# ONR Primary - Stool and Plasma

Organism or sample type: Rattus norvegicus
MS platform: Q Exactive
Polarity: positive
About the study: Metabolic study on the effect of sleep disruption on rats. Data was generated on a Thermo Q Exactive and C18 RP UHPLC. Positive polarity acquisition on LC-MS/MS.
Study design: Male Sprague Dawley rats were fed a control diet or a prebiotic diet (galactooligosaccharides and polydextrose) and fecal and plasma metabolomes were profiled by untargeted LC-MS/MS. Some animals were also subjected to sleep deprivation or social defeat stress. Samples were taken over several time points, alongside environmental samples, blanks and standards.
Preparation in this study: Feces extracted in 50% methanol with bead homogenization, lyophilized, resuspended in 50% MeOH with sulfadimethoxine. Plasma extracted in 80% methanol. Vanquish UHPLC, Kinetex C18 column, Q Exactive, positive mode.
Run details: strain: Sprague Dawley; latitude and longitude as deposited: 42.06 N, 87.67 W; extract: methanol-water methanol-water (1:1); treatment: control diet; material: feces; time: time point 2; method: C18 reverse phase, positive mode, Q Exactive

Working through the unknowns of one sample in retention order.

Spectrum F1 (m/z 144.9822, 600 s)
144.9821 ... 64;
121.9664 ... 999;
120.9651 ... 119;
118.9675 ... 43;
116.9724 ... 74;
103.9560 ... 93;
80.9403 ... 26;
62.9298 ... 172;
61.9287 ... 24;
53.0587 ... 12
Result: Reads as inorganic or metal-containing ion. (p = 0.80)

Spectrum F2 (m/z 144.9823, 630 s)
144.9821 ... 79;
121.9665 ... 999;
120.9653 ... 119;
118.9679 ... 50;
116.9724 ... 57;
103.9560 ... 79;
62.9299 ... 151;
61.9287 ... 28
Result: Reads as inorganic or metal-containing ion. (p = 0.80)

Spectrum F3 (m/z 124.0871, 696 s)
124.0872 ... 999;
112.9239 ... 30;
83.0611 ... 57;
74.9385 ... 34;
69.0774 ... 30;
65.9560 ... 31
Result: The ion is C6H10N3+. This scan alone may not settle the call.

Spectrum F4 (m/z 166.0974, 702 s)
166.0976 ... 402 precursor;
133.9747 ... 200;
125.9725 ... 53;
125.0708 ... 44 C6H9N2O+ (C2H3N lost);
124.0871 ... 999 C6H10N3+ (C2H2O lost);
123.0309 ... 37;
116.9724 ... 193;
115.9644 ... 449;
102.9570 ... 50;
84.9463 ... 53;
84.0448 ... 46 C4H6NO+ (C4H6N2 lost)
Result: Ion C8H12N3O+, likely [M+H]+ of C8H11N3O; structure open. This scan alone may not settle the call. (p = 0.88)

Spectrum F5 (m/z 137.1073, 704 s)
137.1074 ... 999 precursor;
122.0851 ... 24 C7H10N2+•;
121.0892 ... 19 C8H11N+•;
110.0967 ... 28 C7H12N+ (HCN lost);
109.0764 ... 28 C6H9N2+ (C2H4 lost);
96.0813 ... 17 C6H10N+ (C2H3N lost);
96.0448 ... 44;
95.0863 ... 24 C7H11+ (CH2N2 lost);
95.0608 ... 32 C5H7N2+ (C3H6 lost);
56.0502 ... 23 C3H6N+ (C5H7N lost)
Result: Best ion formula, uncertain: C8H13N2+. (p = 0.72)

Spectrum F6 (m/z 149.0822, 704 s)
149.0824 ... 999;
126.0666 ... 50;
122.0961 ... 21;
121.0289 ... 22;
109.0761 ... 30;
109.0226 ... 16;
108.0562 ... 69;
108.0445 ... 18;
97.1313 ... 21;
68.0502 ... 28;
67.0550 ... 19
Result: The ion is C7H9N4+. This scan alone may not settle the call.

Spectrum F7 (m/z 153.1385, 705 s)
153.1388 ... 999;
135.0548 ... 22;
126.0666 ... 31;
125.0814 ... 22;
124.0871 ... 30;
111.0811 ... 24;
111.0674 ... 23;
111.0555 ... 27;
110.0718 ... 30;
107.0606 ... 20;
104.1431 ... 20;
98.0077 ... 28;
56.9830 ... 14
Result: The ion is C9H17N2+. This scan alone may not settle the call.

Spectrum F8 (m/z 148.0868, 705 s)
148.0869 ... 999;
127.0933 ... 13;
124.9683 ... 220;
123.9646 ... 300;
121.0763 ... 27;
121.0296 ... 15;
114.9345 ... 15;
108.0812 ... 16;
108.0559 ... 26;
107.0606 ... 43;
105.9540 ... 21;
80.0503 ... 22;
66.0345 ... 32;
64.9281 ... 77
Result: Ion C8H10N3+, likely [M+H]+ of C8H9N3; structure open.
